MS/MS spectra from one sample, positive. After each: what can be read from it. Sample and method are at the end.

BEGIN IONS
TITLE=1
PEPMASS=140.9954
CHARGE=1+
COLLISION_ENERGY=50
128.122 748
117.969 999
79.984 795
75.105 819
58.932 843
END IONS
Likely inorganic or metal-containing ion. (p = 0.65). tR 0.4 min.

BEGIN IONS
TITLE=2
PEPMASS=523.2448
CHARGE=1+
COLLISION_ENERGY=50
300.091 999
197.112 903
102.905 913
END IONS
Composition C29H40KO6+; not identified further. Another ion of the same compound would help confirm this. tR 0.8 min.

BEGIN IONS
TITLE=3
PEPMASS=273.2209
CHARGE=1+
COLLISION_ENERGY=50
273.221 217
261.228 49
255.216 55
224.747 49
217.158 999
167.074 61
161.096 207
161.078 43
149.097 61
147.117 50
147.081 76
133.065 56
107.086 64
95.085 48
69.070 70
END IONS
Best ion formula, uncertain: C19H29O+. (p = 0.73). tR 0.8 min.
Fragment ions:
- 69.070 = C5H9+
- 95.085 = C7H11+
- 107.086 = C8H11+
- 133.065 = C9H9O+
- 147.081 = C10H11O+
- 147.117 = C11H15+
- 161.096 = C11H13O+
- 217.158 = C15H21O+
- 273.221 = C19H29O+ (precursor)

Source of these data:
Acquired on: Thermo Orbitrap Exploris 240
Sample: run type: blank
Dataset: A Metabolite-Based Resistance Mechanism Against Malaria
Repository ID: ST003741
